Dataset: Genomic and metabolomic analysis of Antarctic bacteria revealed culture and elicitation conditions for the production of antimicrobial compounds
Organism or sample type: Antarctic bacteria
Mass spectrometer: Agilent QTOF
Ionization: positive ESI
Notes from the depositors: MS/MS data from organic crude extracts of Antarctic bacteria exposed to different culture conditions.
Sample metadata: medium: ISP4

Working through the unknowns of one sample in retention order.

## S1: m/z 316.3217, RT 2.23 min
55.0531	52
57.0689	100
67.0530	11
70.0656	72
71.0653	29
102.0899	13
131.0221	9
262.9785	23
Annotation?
Tentatively 2-[2-hydroxyethyl(pentadecyl)amino]ethanol, CCCCCCCCCCCCCCCN(CCO)CCO or a related isomer (C19H41NO2, [M+H]+). Class: Organonitrogen compounds.
Peak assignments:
m/z 55.0531 C4H7+
m/z 57.0689 C4H9+
m/z 67.0530 C5H7+
m/z 70.0656 C4H8N+
m/z 102.0899 C5H12NO+
Chance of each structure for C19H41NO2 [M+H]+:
2-[2-hydroxyethyl(pentadecyl)amino]ethanol, CCCCCCCCCCCCCCCN(CCO)CCO: 0.52
not listed: 0.48

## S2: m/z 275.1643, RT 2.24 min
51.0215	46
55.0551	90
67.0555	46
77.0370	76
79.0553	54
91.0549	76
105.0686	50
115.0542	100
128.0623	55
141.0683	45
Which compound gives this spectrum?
Ion formula probably C17H23O3+. A better scan would help confirm this.
Peak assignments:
m/z 51.0215 C4H3+
m/z 55.0551 C4H7+
m/z 67.0555 C5H7+
m/z 77.0370 C6H5+
m/z 79.0553 C6H7+
m/z 91.0549 C7H7+
m/z 105.0686 C8H9+
m/z 115.0542 C9H7+
m/z 141.0683 C11H9+

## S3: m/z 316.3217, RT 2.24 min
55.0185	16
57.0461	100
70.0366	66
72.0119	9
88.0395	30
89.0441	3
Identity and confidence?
The ion is C19H42NO2+. A better scan would help confirm this. Much of the strong signal is not assigned to this ion.

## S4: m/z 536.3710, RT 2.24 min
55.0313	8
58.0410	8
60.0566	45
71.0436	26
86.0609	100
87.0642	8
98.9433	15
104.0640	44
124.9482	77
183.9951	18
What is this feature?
The ion is C27H55NO7P+. A better scan would help confirm this.

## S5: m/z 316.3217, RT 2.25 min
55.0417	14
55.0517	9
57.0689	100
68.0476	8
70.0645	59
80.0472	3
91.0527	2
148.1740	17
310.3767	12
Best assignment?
Tentatively 2-[2-hydroxyethyl(pentadecyl)amino]ethanol, CCCCCCCCCCCCCCCN(CCO)CCO or a related isomer (C19H41NO2, [M+H]+). Class: Organonitrogen compounds.
Peak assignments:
m/z 57.0689 C4H9+
m/z 70.0645 C4H8N+
Chance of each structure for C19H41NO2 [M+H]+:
2-[2-hydroxyethyl(pentadecyl)amino]ethanol, CCCCCCCCCCCCCCCN(CCO)CCO: 0.55
not listed: 0.45

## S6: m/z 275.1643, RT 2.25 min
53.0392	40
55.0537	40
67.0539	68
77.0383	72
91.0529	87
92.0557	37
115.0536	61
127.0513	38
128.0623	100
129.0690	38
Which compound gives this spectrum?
Ion formula probably C17H23O3+.
Peak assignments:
m/z 53.0392 C4H5+
m/z 55.0537 C4H7+
m/z 67.0539 C5H7+
m/z 77.0383 C6H5+
m/z 91.0529 C7H7+
m/z 115.0536 C9H7+
m/z 129.0690 C10H9+

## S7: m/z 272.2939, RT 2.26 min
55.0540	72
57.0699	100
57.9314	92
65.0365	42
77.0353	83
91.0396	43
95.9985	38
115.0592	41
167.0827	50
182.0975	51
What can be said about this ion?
Ion formula probably C17H38NO+. A better scan would help confirm this. Much of the strong signal is not assigned to this ion.

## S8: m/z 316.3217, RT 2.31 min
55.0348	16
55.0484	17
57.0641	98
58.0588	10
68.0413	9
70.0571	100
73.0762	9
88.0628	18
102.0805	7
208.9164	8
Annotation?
Ion formula probably C19H42NO2+. A better scan would help confirm this. Much of the strong signal is not assigned to this ion.

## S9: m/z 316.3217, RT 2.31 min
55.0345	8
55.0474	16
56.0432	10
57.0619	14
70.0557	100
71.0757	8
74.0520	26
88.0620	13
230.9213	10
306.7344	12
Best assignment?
The ion is C19H42NO2+. A better scan would help confirm this. Much of the strong signal is not assigned to this ion.

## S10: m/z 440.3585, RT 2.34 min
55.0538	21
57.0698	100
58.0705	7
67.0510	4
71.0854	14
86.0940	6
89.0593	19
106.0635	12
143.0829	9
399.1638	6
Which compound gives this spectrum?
C22H50NO7+; most likely C22H46O7 as [M+NH4]+. No structure assigned.
Peak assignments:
m/z 55.0538 C4H7+
m/z 57.0698 C4H9+
m/z 71.0854 C5H11+
m/z 89.0593 C4H9O2+
Chance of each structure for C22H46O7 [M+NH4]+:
CCCCCCCCCCOCCOCCOCCOCCOCCOCCO: 0.50
not listed: 0.50

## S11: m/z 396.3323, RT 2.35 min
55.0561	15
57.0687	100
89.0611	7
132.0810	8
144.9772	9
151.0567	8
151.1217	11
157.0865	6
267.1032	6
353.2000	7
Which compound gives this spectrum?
C20H46NO6+; most likely C20H42O6 as [M+NH4]+. No structure assigned. Class: Organooxygen compounds. A better scan would help confirm this.
Peak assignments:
m/z 57.0687 C4H9+
m/z 157.0865 C8H13O3+
Chance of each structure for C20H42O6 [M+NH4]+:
2-[2-[2-[2-(2-decoxyethoxy)ethoxy]ethoxy]ethoxy]ethanol, CCCCCCCCCCOCCOCCOCCOCCOCCO: 0.27
CCCCCCC(C)CCOCCOCCOCCOCCOCCO: 0.04
not listed: 0.69

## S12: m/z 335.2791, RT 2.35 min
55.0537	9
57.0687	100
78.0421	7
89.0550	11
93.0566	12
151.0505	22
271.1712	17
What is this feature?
C18H39O5+; most likely C18H38O5 as [M+H]+. No structure assigned. A better scan would help confirm this.
Peak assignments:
m/z 55.0537 C4H7+
m/z 57.0687 C4H9+
Chance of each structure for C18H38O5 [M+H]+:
2-[2-[2-(2-decoxyethoxy)ethoxy]ethoxy]ethanol, CCCCCCCCCCOCCOCCOCCOCCO: 0.42
2-[2-[2-[2-(3-methylnonoxy)ethoxy]ethoxy]ethoxy]ethanol, CCCCCCC(C)CCOCCOCCOCCOCCO: 0.05
not listed: 0.53

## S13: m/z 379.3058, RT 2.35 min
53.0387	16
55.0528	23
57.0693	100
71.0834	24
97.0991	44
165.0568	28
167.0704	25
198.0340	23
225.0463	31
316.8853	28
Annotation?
Fragments with one fitting formula: 57.0693 C4H9+, 55.0528 C4H7+, 53.0387 C4H5+. No confident formula. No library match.

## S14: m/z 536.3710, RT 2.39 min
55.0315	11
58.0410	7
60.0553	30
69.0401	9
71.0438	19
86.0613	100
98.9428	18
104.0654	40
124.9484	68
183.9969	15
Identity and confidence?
The ion is C27H55NO7P+. A better scan would help confirm this. Much of the strong signal is not assigned to this ion.

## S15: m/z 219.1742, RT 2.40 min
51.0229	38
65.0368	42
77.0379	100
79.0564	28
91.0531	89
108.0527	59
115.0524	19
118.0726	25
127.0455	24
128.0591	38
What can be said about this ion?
C15H23O+; most likely C15H22O as [M+H]+. No structure assigned.
Peak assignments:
m/z 51.0229 C4H3+
m/z 65.0368 C5H5+
m/z 77.0379 C6H5+
m/z 91.0531 C7H7+
m/z 115.0524 C9H7+

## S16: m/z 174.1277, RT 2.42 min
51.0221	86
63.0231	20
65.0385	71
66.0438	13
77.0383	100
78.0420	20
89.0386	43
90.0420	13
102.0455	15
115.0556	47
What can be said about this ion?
Tentatively 2,2,4-Trimethyl-1,2-dihydroquinoline, CC1=CC(C)(C)Nc2ccccc21 (C12H15N, [M+H]+).
Peak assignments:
m/z 51.0221 C4H3+
m/z 63.0231 C5H3+
m/z 65.0385 C5H5+
m/z 77.0383 C6H5+ loss of C6H11N
m/z 89.0386 C7H5+ loss of C5H11N
Chance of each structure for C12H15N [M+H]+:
2,2,4-Trimethyl-1,2-dihydroquinoline, CC1=CC(C)(C)Nc2ccccc21: 0.55
not listed: 0.45

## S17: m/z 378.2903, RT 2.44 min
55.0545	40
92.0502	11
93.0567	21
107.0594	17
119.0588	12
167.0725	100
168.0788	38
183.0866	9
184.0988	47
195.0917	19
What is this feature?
Fragments with one fitting formula: 55.0545 C4H7+. Formula candidates: C25H36N3+ 0.18. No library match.

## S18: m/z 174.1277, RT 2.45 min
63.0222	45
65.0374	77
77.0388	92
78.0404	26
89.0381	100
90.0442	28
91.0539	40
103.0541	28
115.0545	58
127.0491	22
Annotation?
Tentatively 2,2,4-Trimethyl-1,2-dihydroquinoline, CC1=CC(C)(C)Nc2ccccc21 (C12H15N, [M+H]+).
Peak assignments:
m/z 63.0222 C5H3+
m/z 65.0374 C5H5+
m/z 77.0388 C6H5+ loss of C6H11N
m/z 89.0381 C7H5+ loss of C5H11N
m/z 91.0539 C7H7+ loss of C5H9N
m/z 103.0541 C8H7+ loss of C4H9N
m/z 115.0545 C9H7+ loss of C3H9N
Chance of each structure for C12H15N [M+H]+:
2,2,4-Trimethyl-1,2-dihydroquinoline, CC1=CC(C)(C)Nc2ccccc21: 0.55
not listed: 0.45

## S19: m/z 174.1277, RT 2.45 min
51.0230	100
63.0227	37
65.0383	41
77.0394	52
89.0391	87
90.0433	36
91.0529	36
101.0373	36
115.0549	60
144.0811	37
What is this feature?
Tentatively 2,2,4-Trimethyl-1,2-dihydroquinoline, CC1=CC(C)(C)Nc2ccccc21 (C12H15N, [M+H]+).
Peak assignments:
m/z 51.0230 C4H3+
m/z 63.0227 C5H3+
m/z 65.0383 C5H5+
m/z 77.0394 C6H5+ loss of C6H11N
m/z 89.0391 C7H5+ loss of C5H11N
m/z 91.0529 C7H7+ loss of C5H9N
m/z 101.0373 C8H5+ loss of C4H11N
m/z 115.0549 C9H7+ loss of C3H9N
m/z 144.0811 C10H10N+ loss of C2H6
Chance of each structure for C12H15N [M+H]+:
2,2,4-Trimethyl-1,2-dihydroquinoline, CC1=CC(C)(C)Nc2ccccc21: 0.54
not listed: 0.46

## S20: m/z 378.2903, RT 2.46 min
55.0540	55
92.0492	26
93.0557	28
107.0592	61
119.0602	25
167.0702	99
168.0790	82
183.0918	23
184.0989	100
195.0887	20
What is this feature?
Fragments with one fitting formula: 55.0540 C4H7+. No confident formula. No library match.

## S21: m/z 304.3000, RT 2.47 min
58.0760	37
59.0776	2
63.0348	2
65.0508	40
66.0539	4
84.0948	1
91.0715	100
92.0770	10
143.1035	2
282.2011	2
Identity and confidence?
The ion is C21H38N+. Much of the strong signal is not assigned to this ion.

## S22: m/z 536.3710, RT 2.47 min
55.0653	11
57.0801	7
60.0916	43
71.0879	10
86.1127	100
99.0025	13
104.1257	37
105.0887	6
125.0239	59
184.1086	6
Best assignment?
The ion is C27H55NO7P+. A better scan would help confirm this. Much of the strong signal is not assigned to this ion.

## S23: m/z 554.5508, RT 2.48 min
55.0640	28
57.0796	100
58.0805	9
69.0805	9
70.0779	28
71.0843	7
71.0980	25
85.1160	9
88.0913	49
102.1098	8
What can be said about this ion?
Ion formula probably C35H72NO3+. A better scan would help confirm this. Much of the strong signal is not assigned to this ion.

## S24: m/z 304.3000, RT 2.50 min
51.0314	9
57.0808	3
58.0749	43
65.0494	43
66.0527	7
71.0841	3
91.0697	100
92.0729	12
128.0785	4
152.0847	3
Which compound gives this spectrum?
The ion is C21H38N+. Much of the strong signal is not assigned to this ion.

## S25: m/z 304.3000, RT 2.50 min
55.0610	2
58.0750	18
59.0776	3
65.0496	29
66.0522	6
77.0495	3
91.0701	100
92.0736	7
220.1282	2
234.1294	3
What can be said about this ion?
The ion is C21H38N+. Much of the strong signal is not assigned to this ion.

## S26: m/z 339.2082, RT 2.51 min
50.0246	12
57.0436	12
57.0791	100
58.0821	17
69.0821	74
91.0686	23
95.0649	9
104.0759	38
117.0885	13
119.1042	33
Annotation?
Ion formula probably C21H27N2O2+. A better scan would help confirm this. Much of the strong signal is not assigned to this ion.

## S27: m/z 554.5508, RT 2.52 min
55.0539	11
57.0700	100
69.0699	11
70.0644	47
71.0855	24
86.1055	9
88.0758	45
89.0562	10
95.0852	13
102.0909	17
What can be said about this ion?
Ion formula probably C35H72NO3+.
Peak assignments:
m/z 55.0539 C4H7+
m/z 57.0700 C4H9+
m/z 69.0699 C5H9+
m/z 71.0855 C5H11+
m/z 95.0852 C7H11+

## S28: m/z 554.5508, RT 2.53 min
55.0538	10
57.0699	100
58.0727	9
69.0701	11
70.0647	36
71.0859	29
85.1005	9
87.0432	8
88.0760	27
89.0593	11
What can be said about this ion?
Ion formula probably C35H72NO3+.
Peak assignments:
m/z 55.0538 C4H7+
m/z 57.0699 C4H9+
m/z 69.0701 C5H9+
m/z 71.0859 C5H11+
m/z 85.1005 C6H13+
m/z 87.0432 C4H7O2+

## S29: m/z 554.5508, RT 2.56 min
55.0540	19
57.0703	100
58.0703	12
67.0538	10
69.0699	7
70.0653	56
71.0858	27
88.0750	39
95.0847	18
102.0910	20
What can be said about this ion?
Ion formula probably C35H72NO3+.
Peak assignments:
m/z 55.0540 C4H7+
m/z 57.0703 C4H9+
m/z 67.0538 C5H7+
m/z 69.0699 C5H9+
m/z 71.0858 C5H11+
m/z 95.0847 C7H11+

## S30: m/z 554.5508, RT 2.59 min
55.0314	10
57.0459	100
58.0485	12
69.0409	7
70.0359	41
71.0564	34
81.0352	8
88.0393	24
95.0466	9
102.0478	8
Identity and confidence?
Ion formula probably C35H72NO3+. A better scan would help confirm this. Much of the strong signal is not assigned to this ion.

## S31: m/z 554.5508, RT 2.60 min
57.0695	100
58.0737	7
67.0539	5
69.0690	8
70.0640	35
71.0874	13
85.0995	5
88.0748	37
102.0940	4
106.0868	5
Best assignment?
Ion formula probably C35H72NO3+.
Peak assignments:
m/z 57.0695 C4H9+
m/z 67.0539 C5H7+
m/z 69.0690 C5H9+
m/z 85.0995 C6H13+

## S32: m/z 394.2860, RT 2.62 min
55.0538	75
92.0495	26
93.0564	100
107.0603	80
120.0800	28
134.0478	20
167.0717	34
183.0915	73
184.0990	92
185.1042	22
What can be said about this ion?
Fragments with one fitting formula: 92.0495 C6H6N+, 55.0538 C4H7+. No confident formula. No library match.

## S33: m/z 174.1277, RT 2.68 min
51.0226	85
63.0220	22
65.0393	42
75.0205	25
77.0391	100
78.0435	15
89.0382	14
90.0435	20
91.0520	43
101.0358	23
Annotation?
Ion formula probably C12H16N+. A better scan would help confirm this.
Peak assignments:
m/z 51.0226 C4H3+
m/z 63.0220 C5H3+
m/z 65.0393 C5H5+
m/z 77.0391 C6H5+ loss of C6H11N
m/z 89.0382 C7H5+ loss of C5H11N

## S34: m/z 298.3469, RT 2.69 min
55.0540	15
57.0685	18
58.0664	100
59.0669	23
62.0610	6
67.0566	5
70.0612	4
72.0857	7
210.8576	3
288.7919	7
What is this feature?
The ion is C20H44N+. A better scan would help confirm this.
Peak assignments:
m/z 55.0540 C4H7+
m/z 57.0685 C4H9+
m/z 58.0664 C3H8N+
